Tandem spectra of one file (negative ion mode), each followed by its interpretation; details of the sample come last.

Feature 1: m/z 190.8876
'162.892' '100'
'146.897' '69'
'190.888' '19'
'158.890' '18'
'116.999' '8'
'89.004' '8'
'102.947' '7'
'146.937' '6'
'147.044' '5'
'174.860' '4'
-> Reads as inorganic or metal-containing ion. Elutes at 36.0 min. Collision energy 21.5.

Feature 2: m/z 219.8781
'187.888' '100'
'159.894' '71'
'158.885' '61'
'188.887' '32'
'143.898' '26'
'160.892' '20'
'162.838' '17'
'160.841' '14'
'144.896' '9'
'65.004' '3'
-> Reads as inorganic or metal-containing ion. Elutes at 36.0 min. Collision energy 21.5.

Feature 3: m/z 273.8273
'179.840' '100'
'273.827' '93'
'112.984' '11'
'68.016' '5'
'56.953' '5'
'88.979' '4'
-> Reads as inorganic or metal-containing ion. A better scan would help confirm this. Elutes at 36.1 min. Collision energy 21.5.

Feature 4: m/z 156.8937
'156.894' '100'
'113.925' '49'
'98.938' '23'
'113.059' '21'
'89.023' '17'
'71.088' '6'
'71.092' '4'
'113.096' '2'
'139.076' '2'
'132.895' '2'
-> Reads as inorganic or metal-containing ion. The spectrum may be mixed. Elutes at 36.1 min. Collision energy 21.5.

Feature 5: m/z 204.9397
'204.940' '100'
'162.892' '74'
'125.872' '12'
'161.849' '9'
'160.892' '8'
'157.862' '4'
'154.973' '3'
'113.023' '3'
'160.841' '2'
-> Reads as inorganic or metal-containing ion. Elutes at 36.1 min. Collision energy 21.5.

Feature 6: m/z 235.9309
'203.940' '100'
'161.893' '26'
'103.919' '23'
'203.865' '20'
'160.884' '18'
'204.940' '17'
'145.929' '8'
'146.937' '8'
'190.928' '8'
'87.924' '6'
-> Reads as inorganic or metal-containing ion. The spectrum may be mixed. Elutes at 36.1 min. Collision energy 21.5.

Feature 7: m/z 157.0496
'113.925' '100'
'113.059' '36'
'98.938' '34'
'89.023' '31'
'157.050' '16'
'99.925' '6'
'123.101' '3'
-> Reads as inorganic or metal-containing ion. A better scan would help confirm this. The spectrum may be mixed. Elutes at 36.1 min. Collision energy 21.5.

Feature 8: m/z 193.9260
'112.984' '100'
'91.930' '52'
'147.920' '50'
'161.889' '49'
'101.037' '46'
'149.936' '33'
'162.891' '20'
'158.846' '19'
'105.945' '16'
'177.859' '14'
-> Reads as inorganic or metal-containing ion. The spectrum may be mixed. Elutes at 36.1 min. Collision energy 21.5.

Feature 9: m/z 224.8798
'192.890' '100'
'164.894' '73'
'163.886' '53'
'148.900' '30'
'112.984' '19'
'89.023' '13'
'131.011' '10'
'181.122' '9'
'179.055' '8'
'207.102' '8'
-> Reads as inorganic or metal-containing ion. The spectrum may be mixed. Elutes at 36.0 min. Collision energy 21.5.

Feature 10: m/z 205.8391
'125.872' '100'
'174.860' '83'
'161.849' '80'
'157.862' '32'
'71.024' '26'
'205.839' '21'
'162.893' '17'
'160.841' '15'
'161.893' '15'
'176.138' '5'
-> Reads as inorganic or metal-containing ion. Elutes at 36.0 min. Collision energy 21.5.

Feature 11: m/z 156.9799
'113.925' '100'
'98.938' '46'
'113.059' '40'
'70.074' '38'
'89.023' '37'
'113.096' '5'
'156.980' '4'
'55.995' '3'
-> Reads as inorganic or metal-containing ion. A better scan would help confirm this. The spectrum may be mixed. Elutes at 36.0 min. Collision energy 21.5.

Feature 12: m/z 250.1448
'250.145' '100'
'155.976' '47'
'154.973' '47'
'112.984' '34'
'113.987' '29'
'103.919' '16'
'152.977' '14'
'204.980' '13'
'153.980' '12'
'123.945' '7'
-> Reads as inorganic or metal-containing ion. The spectrum may be mixed. Elutes at 36.0 min. Collision energy 21.5.

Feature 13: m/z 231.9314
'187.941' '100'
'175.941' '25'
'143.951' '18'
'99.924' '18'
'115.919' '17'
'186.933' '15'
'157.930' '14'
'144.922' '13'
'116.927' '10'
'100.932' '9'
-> Reads as inorganic or metal-containing ion. Elutes at 36.1 min. Collision energy 21.5.

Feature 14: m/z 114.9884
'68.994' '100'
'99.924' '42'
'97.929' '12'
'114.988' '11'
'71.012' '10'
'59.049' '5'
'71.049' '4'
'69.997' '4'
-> Reads as inorganic or metal-containing ion. A better scan would help confirm this. Elutes at 36.0 min. Collision energy 21.5.

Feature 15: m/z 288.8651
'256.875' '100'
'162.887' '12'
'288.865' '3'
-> Reads as inorganic or metal-containing ion. A better scan would help confirm this. Elutes at 36.1 min. Collision energy 21.5.

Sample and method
Sample origin: Solanum lycopersicum
Mass spectrometer: Thermo Q Exactive Plus Orbitrap
Material: roots
Method: C30 reversed phase, negative mode
Extract: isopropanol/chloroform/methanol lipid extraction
Treatment: hypoxia (48 h waterlogging)
Strain: Moneymaker
This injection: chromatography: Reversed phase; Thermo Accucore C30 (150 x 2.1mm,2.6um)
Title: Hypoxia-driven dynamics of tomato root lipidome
